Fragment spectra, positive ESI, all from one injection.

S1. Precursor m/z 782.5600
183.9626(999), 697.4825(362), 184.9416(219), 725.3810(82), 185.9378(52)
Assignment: Best ion formula, uncertain: C44H79NO8P+. The selected precursor is its M+2 isotope peak. Retention 16.0 min.

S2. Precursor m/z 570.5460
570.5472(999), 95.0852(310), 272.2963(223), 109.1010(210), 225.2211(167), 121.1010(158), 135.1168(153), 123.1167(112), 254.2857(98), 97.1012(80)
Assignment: Fragments with one fitting formula: 135.1168 C10H15+, 123.1167 C9H15+, 121.1010 C9H13+, 109.1010 C8H13+, 97.1012 C7H13+, 95.0852 C7H11+. No confident formula. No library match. Retention 16.1 min.

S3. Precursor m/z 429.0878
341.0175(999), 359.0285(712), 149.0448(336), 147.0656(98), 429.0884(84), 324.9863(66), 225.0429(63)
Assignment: Reads as siloxane background ion. (p = 0.95). Retention 16.1 min.

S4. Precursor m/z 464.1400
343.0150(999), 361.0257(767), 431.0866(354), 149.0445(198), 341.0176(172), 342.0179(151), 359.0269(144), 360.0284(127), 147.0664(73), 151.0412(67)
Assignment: Fragments with one fitting formula: 149.0445 C5H9O5+, 147.0664 C7H7N4+. No confident formula. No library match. Retention 16.2 min.

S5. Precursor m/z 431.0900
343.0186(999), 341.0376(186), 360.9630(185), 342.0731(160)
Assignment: Reads as inorganic or metal-containing ion. This scan alone may not settle the call. (p = 0.78). Retention 16.2 min.

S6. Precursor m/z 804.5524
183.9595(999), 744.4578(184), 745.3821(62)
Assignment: Best ion formula, uncertain: C46H79NO8P+. This scan alone may not settle the call. Much of the strong signal is not assigned to this ion. Retention 16.2 min.

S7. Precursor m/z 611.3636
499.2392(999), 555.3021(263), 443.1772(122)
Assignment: Best ion formula, uncertain: C40H52O3P+. Class: Benzene and substituted derivatives. (p = 0.66). Retention 16.3 min.
Chance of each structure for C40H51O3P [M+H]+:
  CC(C)(C)c1ccc(OP(Oc2ccc(-c3ccccc3)cc2)Oc2ccc(C(C)(C)C)cc2C(C)(C)C)c(C(C)(C)C)c1 (in silico) (0.10)
  something else (0.90)
Peak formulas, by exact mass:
  m/z 555.3021 C36H44O3P+
  m/z 499.2392 C32H36O3P+
  m/z 443.1772 C28H28O3P+

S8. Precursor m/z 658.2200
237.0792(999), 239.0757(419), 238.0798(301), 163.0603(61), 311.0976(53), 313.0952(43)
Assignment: Tentative formulas, best first: C29H37N3NaO13+, score 0.38. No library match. Retention 16.4 min.

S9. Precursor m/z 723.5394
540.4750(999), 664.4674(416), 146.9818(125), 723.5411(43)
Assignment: A weak lead: SM 34:2;O2, C39H77N2O6P, [M+Na]+. (p = 0.55). Retention 16.4 min.
Peak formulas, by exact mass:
  m/z 723.5411 C39H77N2NaO6P+ precursor
  m/z 664.4674 C36H68NNaO6P+
  m/z 146.9818 C2H5NaO4P+

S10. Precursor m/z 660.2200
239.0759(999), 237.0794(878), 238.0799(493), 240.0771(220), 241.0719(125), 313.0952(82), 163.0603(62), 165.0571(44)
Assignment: Tentative formulas, best first: C31H38N3O11S+, score 0.15. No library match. Retention 16.4 min.

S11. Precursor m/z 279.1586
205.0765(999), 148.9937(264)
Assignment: The ion is C16H23O4+. This scan alone may not settle the call. Much of the strong signal is not assigned to this ion. Retention 16.5 min.

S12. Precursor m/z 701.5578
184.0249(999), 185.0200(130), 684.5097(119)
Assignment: Likely the lipid SM 34:2;O2 (C39H77N2O6P, [M+H]+). This ion alone may not settle the call. (p = 0.89). Retention 16.6 min.

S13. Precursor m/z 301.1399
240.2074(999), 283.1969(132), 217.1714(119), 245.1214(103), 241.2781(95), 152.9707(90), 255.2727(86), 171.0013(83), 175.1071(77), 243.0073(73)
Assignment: The ion is C16H22NaO4+. This ion alone may not settle the call. Retention 16.6 min.

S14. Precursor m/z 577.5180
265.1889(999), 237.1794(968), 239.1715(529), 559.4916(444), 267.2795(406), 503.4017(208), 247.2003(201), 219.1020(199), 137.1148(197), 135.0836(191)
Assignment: The ion is C37H69O4+. This scan alone may not settle the call. Much of the strong signal is not assigned to this ion. Retention 16.8 min.

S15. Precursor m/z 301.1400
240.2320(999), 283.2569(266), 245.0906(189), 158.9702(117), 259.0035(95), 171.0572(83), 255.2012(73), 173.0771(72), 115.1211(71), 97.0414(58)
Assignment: The ion is C16H22NaO4+. This ion alone may not settle the call. Retention 16.9 min.

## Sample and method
Organism or sample type: Homo sapiens
MS platform: LTQ Velos ETD
Preparation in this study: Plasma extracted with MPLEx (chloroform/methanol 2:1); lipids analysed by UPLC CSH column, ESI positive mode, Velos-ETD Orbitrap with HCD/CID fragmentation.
Run details: method: LC-MS/MS lipidomics, positive mode; material: blood plasma; clinical group: undiagnosed disease network participant (proband or relative)
Data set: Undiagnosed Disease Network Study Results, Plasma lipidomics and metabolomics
